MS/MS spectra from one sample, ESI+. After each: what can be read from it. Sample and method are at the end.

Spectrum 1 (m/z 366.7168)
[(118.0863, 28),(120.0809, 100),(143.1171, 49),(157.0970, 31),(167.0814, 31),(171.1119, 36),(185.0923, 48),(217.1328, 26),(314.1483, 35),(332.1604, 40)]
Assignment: Low-mass fragments fit 157.0970 C7H13N2O2+, 120.0809 C8H10N+, 118.0863 C5H12NO2+. Possible markers: 120.0809 (phenylalanine immonium). Eluted at 4.2 min.

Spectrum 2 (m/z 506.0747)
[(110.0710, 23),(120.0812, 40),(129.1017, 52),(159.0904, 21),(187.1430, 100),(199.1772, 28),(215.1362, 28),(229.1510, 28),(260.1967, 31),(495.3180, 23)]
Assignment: Low-mass fragments fit 120.0812 C8H10N+, 110.0710 C5H8N3+. Possible markers: 120.0812 (phenylalanine immonium), 110.0710 (histidine immonium). Eluted at 4.3 min.

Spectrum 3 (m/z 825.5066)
[(227.1737, 9),(284.1240, 17),(369.2122, 7),(397.2078, 17),(486.2530, 100),(487.2561, 26),(599.3381, 12) = C27H47N6O9+,(600.3378, 6) = C30H50NO11+,(623.3707, 7),(825.5052, 22) = C39H69N8O11+ precursor]
Assignment: Best ion formula, uncertain: C39H69N8O11+. Estimated probability 0.76. Eluted at 4.2 min.

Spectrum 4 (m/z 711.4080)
[(120.0821, 40),(136.0758, 41) = C8H10NO+,(159.0929, 25),(249.1605, 100),(270.1848, 38) = C18H24NO+,(277.1544, 86) = C15H21N2O3+,(279.1676, 26),(334.1720, 24) = C12H24N5O6+,(433.2411, 43),(518.3296, 27)]
Assignment: Likely formula C37H54N6O8 ([M+H]+, ion C37H55N6O8+). Class: Carboxylic acids and derivatives. Estimated probability 0.94. Eluted at 4.6 min.

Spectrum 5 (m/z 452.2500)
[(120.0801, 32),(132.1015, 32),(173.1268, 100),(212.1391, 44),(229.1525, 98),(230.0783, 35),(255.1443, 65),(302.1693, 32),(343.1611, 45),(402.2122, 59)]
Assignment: Best ion formula, uncertain: C20H38NO10+. The call may need more than this one scan. Eluted at 4.1 min.

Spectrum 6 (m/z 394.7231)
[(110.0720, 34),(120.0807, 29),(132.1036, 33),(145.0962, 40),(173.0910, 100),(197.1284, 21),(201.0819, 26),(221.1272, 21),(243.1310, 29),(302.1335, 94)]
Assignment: Low-mass fragments fit 173.0910 C7H13N2O3+, 145.0962 C6H13N2O2+, 120.0807 C8H10N+. Possible markers: 120.0807 (phenylalanine immonium). Eluted at 4.2 min.

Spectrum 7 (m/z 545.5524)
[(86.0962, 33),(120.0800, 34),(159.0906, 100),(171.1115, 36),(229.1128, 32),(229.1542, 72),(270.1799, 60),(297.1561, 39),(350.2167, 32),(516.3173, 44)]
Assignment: Low-mass fragments fit 159.0906 C10H11N2+, 120.0800 C8H10N+, 86.0962 C5H12N+. Possible markers: 159.0906 (tryptophan immonium), 120.0800 (phenylalanine immonium), 86.0962 (leucine or isoleucine immonium). Eluted at 4.2 min.

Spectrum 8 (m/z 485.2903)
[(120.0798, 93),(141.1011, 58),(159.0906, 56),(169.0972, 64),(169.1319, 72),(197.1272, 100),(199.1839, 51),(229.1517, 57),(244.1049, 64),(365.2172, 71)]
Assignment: Low-mass fragments fit 169.0972 C8H13N2O2+, 120.0798 C8H10N+. Possible markers: 120.0798 (phenylalanine immonium). Eluted at 4.4 min.

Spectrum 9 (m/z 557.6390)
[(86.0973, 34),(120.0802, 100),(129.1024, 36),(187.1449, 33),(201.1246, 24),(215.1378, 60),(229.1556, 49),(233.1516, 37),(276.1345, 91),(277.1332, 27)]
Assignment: Low-mass fragments fit 129.1024 C6H13N2O+, 120.0802 C8H10N+. Possible markers: 120.0802 (phenylalanine immonium). Eluted at 4.2 min.

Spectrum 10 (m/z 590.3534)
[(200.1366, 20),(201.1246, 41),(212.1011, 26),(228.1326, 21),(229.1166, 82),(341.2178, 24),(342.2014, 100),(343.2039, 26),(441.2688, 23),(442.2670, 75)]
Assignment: Not annotated. Eluted at 4.7 min.

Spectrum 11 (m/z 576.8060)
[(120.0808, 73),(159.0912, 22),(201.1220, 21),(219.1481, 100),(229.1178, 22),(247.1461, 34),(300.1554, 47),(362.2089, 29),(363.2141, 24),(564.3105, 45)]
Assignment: Low-mass fragments fit 159.0912 C10H11N2+, 120.0808 C8H10N+. Possible markers: 159.0912 (tryptophan immonium), 120.0808 (phenylalanine immonium). Eluted at 4.3 min.

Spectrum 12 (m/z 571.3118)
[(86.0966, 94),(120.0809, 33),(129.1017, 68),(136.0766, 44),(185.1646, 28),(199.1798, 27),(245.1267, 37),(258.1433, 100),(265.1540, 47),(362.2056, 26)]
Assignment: Low-mass fragments fit 120.0809 C8H10N+, 86.0966 C5H12N+. Possible markers: 120.0809 (phenylalanine immonium), 86.0966 (leucine or isoleucine immonium). Eluted at 4.3 min.

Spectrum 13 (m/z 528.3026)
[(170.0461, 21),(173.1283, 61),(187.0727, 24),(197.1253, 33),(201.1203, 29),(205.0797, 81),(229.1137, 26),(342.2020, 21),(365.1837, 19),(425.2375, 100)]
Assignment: Low-mass fragments fit 173.1283 C8H17N2O2+. Eluted at 4.7 min.

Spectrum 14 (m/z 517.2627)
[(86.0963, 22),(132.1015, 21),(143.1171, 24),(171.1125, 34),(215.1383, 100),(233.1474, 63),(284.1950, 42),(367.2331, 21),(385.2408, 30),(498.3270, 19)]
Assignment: Low-mass fragments fit 171.1125 C8H15N2O2+, 132.1015 C6H14NO2+, 86.0963 C5H12N+. Possible markers: 86.0963 (leucine or isoleucine immonium). Eluted at 4.1 min.

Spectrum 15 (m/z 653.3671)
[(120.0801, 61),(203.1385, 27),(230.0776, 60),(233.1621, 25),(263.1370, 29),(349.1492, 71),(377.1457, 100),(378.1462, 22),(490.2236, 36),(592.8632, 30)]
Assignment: Low-mass fragments fit 120.0801 C8H10N+. Possible markers: 120.0801 (phenylalanine immonium). Eluted at 4.2 min.

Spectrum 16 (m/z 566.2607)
[(130.0653, 18) = C9H8N+,(159.0913, 100) = C10H11N2+,(160.0921, 16),(187.0897, 16),(187.1049, 20),(215.1356, 17),(231.1186, 16),(263.1378, 29) = C14H19N2O3+,(335.1351, 44) = C15H19N4O5+,(336.1413, 17)]
Assignment: Best ion formula, uncertain: C29H36N5O7+. A better scan would help confirm this. Estimated probability 0.77. Eluted at 4.3 min.

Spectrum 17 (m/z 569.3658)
[(129.1025, 12) = C6H13N2O+,(201.1232, 36) = C9H17N2O3+,(229.1174, 39) = C10H17N2O4+,(229.1542, 100) = C11H21N2O3+,(230.1570, 13),(242.1500, 21) = C11H20N3O3+,(342.2034, 16) = C18H30O6+•,(440.3222, 21) = C22H42N5O4+,(456.3166, 9) = C22H42N5O5+,(470.2586, 13) = C21H36N5O7+]
Assignment: Best ion formula, uncertain: C27H49N6O7+. A better scan would help confirm this. Estimated probability 0.69. Eluted at 4.7 min.

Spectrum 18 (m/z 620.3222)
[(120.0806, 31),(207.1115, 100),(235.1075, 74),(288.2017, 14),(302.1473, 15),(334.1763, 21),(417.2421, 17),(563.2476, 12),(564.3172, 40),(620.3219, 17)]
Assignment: Losses from the precursor: C8H13NO5 to 417.2421. Low-mass fragments fit 120.0806 C8H10N+. Possible markers: 120.0806 (phenylalanine immonium). Eluted at 4.6 min.

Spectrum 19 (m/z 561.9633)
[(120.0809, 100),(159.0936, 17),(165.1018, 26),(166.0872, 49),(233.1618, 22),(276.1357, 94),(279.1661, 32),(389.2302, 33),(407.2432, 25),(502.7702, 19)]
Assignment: Low-mass fragments fit 165.1018 C9H13N2O+, 120.0809 C8H10N+. Possible markers: 120.0809 (phenylalanine immonium). Eluted at 4.6 min.

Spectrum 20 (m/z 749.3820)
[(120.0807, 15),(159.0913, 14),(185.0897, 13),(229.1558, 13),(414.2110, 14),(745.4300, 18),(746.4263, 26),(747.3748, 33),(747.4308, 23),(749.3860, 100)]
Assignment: Low-mass fragments fit 159.0913 C10H11N2+, 120.0807 C8H10N+. Possible markers: 159.0913 (tryptophan immonium), 120.0807 (phenylalanine immonium). Eluted at 4.2 min.

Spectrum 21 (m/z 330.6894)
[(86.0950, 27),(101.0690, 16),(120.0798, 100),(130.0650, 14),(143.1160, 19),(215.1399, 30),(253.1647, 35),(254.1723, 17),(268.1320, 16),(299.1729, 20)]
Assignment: Low-mass fragments fit 130.0650 C9H8N+, 120.0798 C8H10N+. Possible markers: 120.0798 (phenylalanine immonium). Eluted at 4.1 min.

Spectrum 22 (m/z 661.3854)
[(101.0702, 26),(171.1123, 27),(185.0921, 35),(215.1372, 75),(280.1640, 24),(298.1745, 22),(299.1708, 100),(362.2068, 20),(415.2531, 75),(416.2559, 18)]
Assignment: Low-mass fragments fit 101.0702 C4H9N2O+. Eluted at 4.1 min.

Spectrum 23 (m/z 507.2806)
[(84.0808, 14) = C5H10N+,(86.0966, 22) = C5H12N+,(110.0705, 30) = C5H8N3+,(120.0819, 32),(129.1017, 42) = C6H13N2O+,(136.0739, 15) = C6H8N4+•,(201.1225, 100) = C9H17N2O3+,(215.1400, 14),(226.1538, 21) = C11H20N3O2+,(229.1189, 22) = C10H17N2O4+]
Assignment: Tentatively CC(C)CC(NC(=O)C(NC(=O)C(N)CCC(=O)O)C(C)C)C(=O)NC(Cc1ccccc1)C(=O)O or a related isomer (C25H38N4O7, [M+H]+). Estimated probability 0.51. Eluted at 4.3 min.

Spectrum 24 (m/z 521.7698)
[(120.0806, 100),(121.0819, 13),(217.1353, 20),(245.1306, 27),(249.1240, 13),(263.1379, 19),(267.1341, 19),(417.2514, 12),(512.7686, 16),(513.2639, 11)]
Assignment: Low-mass fragments fit 120.0806 C8H10N+. Possible markers: 120.0806 (phenylalanine immonium). Eluted at 4.5 min.

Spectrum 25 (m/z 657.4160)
[(187.0707, 42) = C7H11N2O4+,(199.1786, 73),(227.1740, 56) = C12H23N2O2+,(245.1861, 34) = C12H25N2O3+,(284.1968, 40) = C14H26N3O3+,(300.1548, 86) = C13H22N3O5+,(385.2427, 30),(413.2377, 100) = C19H33N4O6+,(526.3250, 23),(657.4157, 30) = C31H57N6O9+ precursor]
Assignment: Likely formula C31H56N6O9 ([M+H]+, ion C31H57N6O9+). Estimated probability 0.90. Eluted at 4.3 min.

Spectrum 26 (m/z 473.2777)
[(102.0363, 9) = C4H8NS+,(144.0857, 6),(159.0903, 9),(172.0756, 16) = C11H10NO+,(215.1204, 100) = C10H19N2OS+,(216.1194, 6),(217.1141, 7),(229.1581, 6) = C16H21O+,(231.1686, 12),(243.1150, 13) = C11H19N2O2S+]
Assignment: Best ion formula, uncertain: C22H41N4O5S+. Estimated probability 0.57. Eluted at 4.4 min.

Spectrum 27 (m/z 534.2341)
[(120.0794, 24),(130.0649, 10) = C9H8N+,(132.0805, 12) = C9H10N+,(136.0760, 10) = C8H10NO+,(141.1023, 10) = C7H13N2O+,(159.0910, 100) = C10H11N2+,(160.0921, 11),(166.0902, 10),(187.0889, 15),(335.1360, 14)]
Assignment: Best ion formula, uncertain: C28H32N5O6+. Estimated probability 0.55. Eluted at 4.5 min.

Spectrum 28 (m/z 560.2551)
[(120.0797, 36) = C8H10N+,(130.0641, 11) = C9H8N+,(159.0920, 100) = C10H11N2+,(160.0945, 9),(165.1020, 9) = C9H13N2O+,(167.0828, 19),(187.0880, 11),(217.1364, 15) = C10H21N2OS+,(301.1547, 21),(302.1558, 9)]
Assignment: Likely formula C27H37N5O6S ([M+H]+, ion C27H38N5O6S+). A better scan would help confirm this. Estimated probability 0.72. Eluted at 4.6 min.

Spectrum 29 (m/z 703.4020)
[(120.0820, 23),(129.1005, 28),(159.0897, 26),(215.1377, 100),(229.1169, 37) = C10H17N2O4+,(235.1086, 36),(263.1018, 98) = C13H15N2O4+,(263.1364, 54),(328.1853, 46) = C15H26N3O5+,(376.1840, 82)]
Assignment: Likely formula C35H54N6O9 ([M+H]+, ion C35H55N6O9+). A better scan would help confirm this. Estimated probability 0.87. Eluted at 4.5 min.

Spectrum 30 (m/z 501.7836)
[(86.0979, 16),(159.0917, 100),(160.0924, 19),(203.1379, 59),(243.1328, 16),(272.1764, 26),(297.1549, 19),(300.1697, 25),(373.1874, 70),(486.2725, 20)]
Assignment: Low-mass fragments fit 159.0917 C10H11N2+. Possible markers: 159.0917 (tryptophan immonium). Eluted at 4.4 min.

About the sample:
Organism or sample type: Homo sapiens
Mass spectrometer: maXis
Material: sputum
Extract: ethyl acetate and methanol
Method: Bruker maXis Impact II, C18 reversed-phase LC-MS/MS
Clinical group: cystic fibrosis
Title: Longitudinal CF Sputum Samples
